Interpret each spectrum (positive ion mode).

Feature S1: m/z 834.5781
228.2038 0.164 | 227.2003 1.000 C14H27O2+ | 155.0702 0.126 | 133.0860 0.131 | 89.0602 0.198 C4H9O2+
ID: Ion C40H84NO16+, likely [M+NH4]+ of C40H80O16; structure open. Class: Fatty Acyls. Retention time: 387 s.
Structure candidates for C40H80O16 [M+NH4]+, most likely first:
  CCCCCCCCCCCC(=O)OCCOCCOCCOCCOCCOCCOCCOCCOCCOCCOCCOCCOCCOCCO, p=0.48
  something else, p=0.52

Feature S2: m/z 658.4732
228.2036 0.169 | 227.2002 1.000 C14H27O2+ | 155.0701 0.054 | 133.0859 0.089 | 89.0602 0.135 C4H9O2+
ID: [M+NH4]+ of C32H64O12; probably CCCCCCCCCCCC(=O)OCCOCCOCCOCCOCCOCCOCCOCCOCCOCCO or a near isomer. Class: Fatty Acyls. Retention time: 389 s.
Structure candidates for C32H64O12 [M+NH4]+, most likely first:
  CCCCCCCCCCCC(=O)OCCOCCOCCOCCOCCOCCOCCOCCOCCOCCO, p=0.75
  something else, p=0.25

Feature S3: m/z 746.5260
228.2037 0.156 | 227.2003 1.000 C14H27O2+ | 217.1069 0.041 C10H17O5+ | 173.0807 0.051 C8H13O4+ | 155.0701 0.316 | 133.0859 0.105 | 111.0443 0.057 C6H7O2+ | 89.0602 0.169 C4H9O2+
ID: [M+NH4]+ of C36H72O14; a weak lead is CCCCCCCCCCCC(=O)OCCOCCOCCOCCOCCOCCOCCOCCOCCOCCOCCOCCO or something close to it. Retention time: 389 s.
Structure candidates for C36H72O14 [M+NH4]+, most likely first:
  CCCCCCCCCCCC(=O)OCCOCCOCCOCCOCCOCCOCCOCCOCCOCCOCCOCCO, p=0.68
  something else, p=0.32

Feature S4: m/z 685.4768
228.2038 0.172 | 227.2003 1.000 C14H27O2+ | 155.0702 0.057 | 133.0860 0.112 | 103.0757 0.103 C5H11O2+ | 89.0602 0.189 C4H9O2+
ID: [M+H]+ of C34H68O13; probably CCCCCCCCCCCC(=O)OCCOCCOCCOCCOCCOCCOCCOCCOCCOCCOCCO or a near isomer. Retention time: 392 s.
Structure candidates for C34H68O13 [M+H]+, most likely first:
  CCCCCCCCCCCC(=O)OCCOCCOCCOCCOCCOCCOCCOCCOCCOCCOCCO, p=0.73
  something else, p=0.27

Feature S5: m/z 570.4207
228.2037 0.168 | 227.2003 1.000 C14H27O2+ | 133.0859 0.087 | 103.0757 0.141 C5H11O2+ | 89.0602 0.131 C4H9O2+
ID: [M+NH4]+ of C28H56O10; probably CCCCCCCCCCCC(=O)OCCOCCOCCOCCOCCOCCOCCOCCO or a near isomer. Class: Fatty Acyls. Retention time: 398 s.
Structure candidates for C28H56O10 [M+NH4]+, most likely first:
  CCCCCCCCCCCC(=O)OCCOCCOCCOCCOCCOCCOCCOCCO, p=0.75
  something else, p=0.25

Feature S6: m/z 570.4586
553.4309 0.077 C29H61O9+ (loss of NH3) | 447.3462 0.044 | 371.2271 0.073 C16H35O9+ | 297.0454 0.049 | 283.2629 0.166 C18H35O2+ | 255.2317 0.068 C16H31O2+ | 227.2004 0.056 C14H27O2+ | 221.1384 0.044 C10H21O5+ | 177.1121 0.222 C8H17O4+ | 147.1015 0.069 C7H15O3+ | 134.0892 0.045 | 133.0860 0.699 | 117.0911 0.065 C6H13O2+ | 103.0757 0.369 C5H11O2+ | 90.0635 0.055 | 89.0602 1.000 C4H9O2+ | 87.0446 0.100 C4H7O2+ | 85.1017 0.182 C6H13+
ID: Ion C29H64NO9+, likely [M+NH4]+ of C29H60O9; structure open. Class: Organooxygen compounds. Retention time: 422 s.
Structure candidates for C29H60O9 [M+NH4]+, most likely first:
  CCCCCCCCCCCC(C)OCCOCCOCCOCCOCCOCCOCCOCCO, p=0.26
  CCCCCCCCCCCCCOCCOCCOCCOCCOCCOCCOCCOCCO, p=0.14
  CCCCCCCCCCC(CC)OCCOCCOCCOCCOCCOCCOCCOCCO (in silico), p=0.04
  CCCCCCC(CCCCCC)OCCOCCOCCOCCOCCOCCOCCOCCO (in silico), p=0.03
  something else, p=0.53

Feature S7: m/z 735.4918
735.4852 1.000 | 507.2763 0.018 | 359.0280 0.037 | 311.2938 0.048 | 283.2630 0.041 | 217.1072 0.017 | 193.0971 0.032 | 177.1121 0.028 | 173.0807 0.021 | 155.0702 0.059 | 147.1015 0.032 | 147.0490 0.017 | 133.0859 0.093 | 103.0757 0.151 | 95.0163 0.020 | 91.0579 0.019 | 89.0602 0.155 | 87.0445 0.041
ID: Fragments with one fitting formula: 89.0602 C4H9O2+, 87.0445 C4H7O2+. Retention time: 435 s.

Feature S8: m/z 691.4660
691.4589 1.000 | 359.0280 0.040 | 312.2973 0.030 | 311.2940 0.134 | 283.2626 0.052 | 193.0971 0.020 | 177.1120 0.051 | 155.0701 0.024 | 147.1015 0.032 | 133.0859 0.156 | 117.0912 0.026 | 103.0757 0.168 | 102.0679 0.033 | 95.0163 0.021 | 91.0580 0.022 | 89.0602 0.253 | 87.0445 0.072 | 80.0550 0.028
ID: Fragments with one fitting formula: 89.0602 C4H9O2+, 87.0445 C4H7O2+. Retention time: 437 s.

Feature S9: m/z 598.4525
256.2348 0.198 | 255.2315 1.000 C16H31O2+ | 133.0859 0.073 | 89.0602 0.111 C4H9O2+
ID: [M+NH4]+ of C30H60O10; probably CCCCCCCCCCCCCC(=O)OCCOCCOCCOCCOCCOCCOCCOCCO or a near isomer. Retention time: 439 s.
Structure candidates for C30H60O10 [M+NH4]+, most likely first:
  CCCCCCCCCCCCCC(=O)OCCOCCOCCOCCOCCOCCOCCOCCO, p=0.74
  something else, p=0.26

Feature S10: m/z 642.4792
311.2938 0.073 C20H39O2+ | 256.2348 0.189 | 255.2315 1.000 C16H31O2+ | 177.1120 0.048 C8H17O4+ | 133.0859 0.136 | 103.0757 0.102 C5H11O2+ | 89.0602 0.216 C4H9O2+
ID: [M+NH4]+ of C32H64O11; a weak lead is CCCCCCCCCCCCCC(=O)OCCOCCOCCOCCOCCOCCOCCOCCOCCO or something close to it. Class: Fatty Acyls. Retention time: 440 s.
Structure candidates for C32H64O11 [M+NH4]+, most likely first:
  CCCCCCCCCCCCCC(=O)OCCOCCOCCOCCOCCOCCOCCOCCOCCO, p=0.67
  something else, p=0.33

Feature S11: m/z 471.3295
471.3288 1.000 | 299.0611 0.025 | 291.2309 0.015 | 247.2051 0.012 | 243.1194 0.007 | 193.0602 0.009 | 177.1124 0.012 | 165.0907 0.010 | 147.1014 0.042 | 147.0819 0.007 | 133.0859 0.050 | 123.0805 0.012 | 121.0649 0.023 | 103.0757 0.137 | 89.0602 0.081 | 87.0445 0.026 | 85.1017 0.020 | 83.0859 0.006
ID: Fragments with one fitting formula: 89.0602 C4H9O2+, 87.0445 C4H7O2+, 85.1017 C6H13+. Candidate ion formulas, none certain: C26H47O7+ (83% of fragment height). Retention time: 444 s.

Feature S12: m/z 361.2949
256.2350 0.211 | 255.2316 1.000 C16H31O2+ | 201.1484 0.139 C11H21O3+
ID: [M+H]+ of C20H40O5; probably 2-[2-(2-hydroxyethoxy)ethoxy]ethyl tetradecanoate, CCCCCCCCCCCCCC(=O)OCCOCCOCCO or a near isomer. Class: Fatty Acyls. Retention time: 449 s.
Structure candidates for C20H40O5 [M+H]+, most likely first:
  2-[2-(2-hydroxyethoxy)ethoxy]ethyl tetradecanoate, CCCCCCCCCCCCCC(=O)OCCOCCOCCO, p=0.74
  something else, p=0.26

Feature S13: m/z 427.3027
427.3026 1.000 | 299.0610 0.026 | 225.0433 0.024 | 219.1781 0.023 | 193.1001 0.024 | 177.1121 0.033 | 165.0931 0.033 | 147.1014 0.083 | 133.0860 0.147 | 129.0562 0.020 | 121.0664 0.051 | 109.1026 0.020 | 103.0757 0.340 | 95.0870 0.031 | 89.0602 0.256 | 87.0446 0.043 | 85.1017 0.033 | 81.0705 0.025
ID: Fragments with one fitting formula: 89.0602 C4H9O2+, 87.0446 C4H7O2+, 85.1017 C6H13+, 81.0705 C6H9+. Retention time: 452 s.

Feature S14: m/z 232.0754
232.0754 1.000 C16H10NO+ (precursor) | 222.0911 0.063 | 205.0846 0.062 | 204.0805 0.361 C15H10N+ (loss of CO) | 203.0727 0.081 C15H9N+• | 195.0800 0.023 | 177.0698 0.073 C14H9+ (loss of C2HNO) | 176.0616 0.025 | 106.0371 0.033 | 105.0338 0.355 C7H5O+ | 95.0495 0.014
ID: [M+H-H2O]+ of C16H11NO2, probably 2-Cyano-3,3-diphenylacrylic acid, N#CC(C(=O)O)=C(c1ccccc1)c1ccccc1. Retention time: 469 s.
Structure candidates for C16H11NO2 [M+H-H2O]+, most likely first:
  2-Cyano-3,3-diphenylacrylic acid, N#CC(C(=O)O)=C(c1ccccc1)c1ccccc1, p=0.79
  something else, p=0.21

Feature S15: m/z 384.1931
384.1931 1.000 C24H27NNaO2+ (precursor) | 319.0529 0.085 | 296.0374 0.033 | 295.0403 0.033 | 273.0714 0.080 | 272.0680 0.352 C16H11NNaO2+ | 251.0155 0.056 | 207.0869 0.051 | 182.0750 0.034 | 181.0708 0.120 | 178.0777 0.028 | 177.1122 0.043 | 147.1016 0.114 | 133.0859 0.201 | 123.0918 0.094 | 104.0792 0.034 | 103.0757 0.632 C5H11O2+ | 89.0602 0.351
ID: [M+Na]+ of C24H27NO2, probably Octocrylene, CCCCC(CC)COC(=O)C(C#N)=C(c1ccccc1)c1ccccc1. Class: Benzene and substituted derivatives. This ion alone may not settle the call. Retention time: 470 s.

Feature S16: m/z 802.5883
284.2661 0.212 | 283.2628 1.000 C18H35O2+ | 133.0859 0.121 | 103.0757 0.092 C5H11O2+ | 89.0602 0.185 C4H9O2+
ID: [M+NH4]+ of C40H80O14; probably CCCCCCCCCCCCCCCC(=O)OCCOCCOCCOCCOCCOCCOCCOCCOCCOCCOCCOCCO or a near isomer. Retention time: 478 s.
Structure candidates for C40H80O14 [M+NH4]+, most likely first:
  CCCCCCCCCCCCCCCC(=O)OCCOCCOCCOCCOCCOCCOCCOCCOCCOCCOCCOCCO, p=0.72
  something else, p=0.28

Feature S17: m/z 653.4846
284.2662 0.215 | 283.2628 1.000 C18H35O2+ | 225.0427 0.049 | 147.1015 0.085 C7H15O3+ | 147.0470 0.052 | 133.0859 0.115 | 103.0757 0.443 C5H11O2+ | 95.0163 0.047 | 89.0602 0.183 C4H9O2+
ID: [M+H]+ of C34H68O11; a weak lead is CCCCCCCCCCCCCCCC(=O)OCCOCCOCCOCCOCCOCCOCCOCCOCCO or something close to it. Retention time: 484 s.
Structure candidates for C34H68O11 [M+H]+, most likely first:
  CCCCCCCCCCCCCCCC(=O)OCCOCCOCCOCCOCCOCCOCCOCCOCCO, p=0.59
  something else, p=0.41

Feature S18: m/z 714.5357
284.2661 0.213 | 283.2628 1.000 C18H35O2+ | 147.1014 0.078 C7H15O3+ | 133.0859 0.117 | 103.0757 0.351 C5H11O2+ | 89.0602 0.172 C4H9O2+
ID: [M+NH4]+ of C36H72O12; probably CCCCCCCCCCCCCCCC(=O)OCCOCCOCCOCCOCCOCCOCCOCCOCCOCCO or a near isomer. Retention time: 485 s.
Structure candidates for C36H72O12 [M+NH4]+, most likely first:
  CCCCCCCCCCCCCCCC(=O)OCCOCCOCCOCCOCCOCCOCCOCCOCCOCCO, p=0.71
  something else, p=0.29

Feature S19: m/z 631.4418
631.4388 1.000 C32H64NaO10+ (precursor) | 375.1989 0.016 C16H32NaO8+ | 225.0426 0.019 | 147.1015 0.036 C7H15O3+ | 147.0473 0.018 | 133.0860 0.020 | 104.0790 0.010 | 103.0757 0.185 C5H11O2+ | 102.0917 0.014 | 95.0164 0.016 | 91.0579 0.011 | 89.0602 0.035 C4H9O2+ | 87.0446 0.012 C4H7O2+
ID: [M+Na]+ of C32H64O10; a weak lead is CCCCCCCCCCCCCCCC(=O)OCCOCCOCCOCCOCCOCCOCCOCCO or something close to it. This ion alone may not settle the call. Retention time: 487 s.

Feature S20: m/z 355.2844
355.2840 1.000 C21H39O4+ (precursor) | 308.9001 0.049 | 156.1465 0.061 | 155.1430 0.504 C10H19O+ | 137.1324 0.105 C10H17+ | 128.1152 0.072 | 127.1119 0.744 C8H15O+ | 109.1015 0.259 C8H13+ | 103.0757 0.055 C5H11O2+ | 96.0893 0.041 | 95.0860 0.478 C7H11+ | 95.0163 0.039 | 85.1017 0.331 C6H13+ | 83.0860 0.044 C6H11+ | 81.0705 0.382 C6H9+
ID: Ion C21H39O4+, likely [M+H-H2O]+ of C21H40O5; structure open. Class: Glycerolipids. Retention time: 489 s.

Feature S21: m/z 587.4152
587.4124 1.000 C30H60NaO9+ (precursor) | 331.1720 0.014 C14H28NaO7+ | 285.0095 0.008 | 255.2315 0.011 C16H31O2+ | 225.0423 0.018 | 199.1327 0.014 C11H19O3+ | 147.1015 0.033 C7H15O3+ | 147.0468 0.016 | 145.0677 0.007 | 133.0857 0.016 | 104.0791 0.009 | 103.0757 0.171 C5H11O2+ | 95.0163 0.017 | 91.0580 0.014 | 89.0602 0.031 C4H9O2+
ID: Ion formula probably C30H60NaO9+. Retention time: 490 s.

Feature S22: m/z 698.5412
312.2971 0.232 | 311.2939 1.000 C20H39O2+ | 147.1014 0.068 C7H15O3+ | 133.0858 0.093 | 103.0756 0.325 C5H11O2+ | 89.0601 0.149 C4H9O2+
ID: [M+NH4]+ of C36H72O11; probably CCCCCCCCCCCCCCCCCC(=O)OCCOCCOCCOCCOCCOCCOCCOCCOCCO or a near isomer. Class: Fatty Acyls. Retention time: 529 s.
Structure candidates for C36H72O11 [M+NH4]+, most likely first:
  CCCCCCCCCCCCCCCCCC(=O)OCCOCCOCCOCCOCCOCCOCCOCCOCCO, p=0.72
  something else, p=0.28

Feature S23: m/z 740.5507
311.2938 0.088 C20H39O2+ | 228.2036 0.150 | 227.2002 0.946 C14H27O2+ | 199.1690 0.099 C12H23O2+ | 172.1411 0.115 | 171.1377 1.000 C10H19O2+ | 103.0756 0.192 C5H11O2+ | 89.0601 0.047 C4H9O2+
ID: [M+NH4]+ of C38H74O12; probably CCCCCCCCCCCC(=O)OCCOCCOCCOCCOCCOCCOCCOCCOCCOC(=O)CCCCCCC or a near isomer. Class: Glycerolipids. Retention time: 530 s.
Structure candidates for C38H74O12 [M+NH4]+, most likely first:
  CCCCCCCCCCCC(=O)OCCOCCOCCOCCOCCOCCOCCOCCOCCOC(=O)CCCCCCC, p=0.71
  CCCCCCCCCCCC(=O)OCCOCCOCCOCCOCCOCCOCCOCCOCCOC(=O)C(CC)CCCC, p=0.06
  something else, p=0.23

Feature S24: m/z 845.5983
845.5950 1.000 C44H86NaO13+ (precursor) | 645.4179 0.024 C32H62NaO11+ | 299.0621 0.018 C9H15O11+ | 225.0428 0.023 | 147.1015 0.078 C7H15O3+ | 147.0471 0.030 | 133.0857 0.026 | 104.0788 0.016 | 103.0757 0.360 C5H11O2+ | 95.0163 0.031 | 91.0579 0.024 | 89.0601 0.044 | 87.0447 0.021 C4H7O2+
ID: Ion C44H86NaO13+, likely [M+Na]+ of C44H86O13; structure open. This ion alone may not settle the call. Retention time: 580 s.

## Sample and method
Source: Homo sapiens
Mass spectrometer: Q Exactive
Study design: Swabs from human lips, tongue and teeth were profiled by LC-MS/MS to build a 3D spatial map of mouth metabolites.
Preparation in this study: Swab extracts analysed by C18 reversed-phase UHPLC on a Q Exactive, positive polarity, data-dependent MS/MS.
Method: C18 RP-UHPLC, Q Exactive, positive mode
Material: mouth swab
Project: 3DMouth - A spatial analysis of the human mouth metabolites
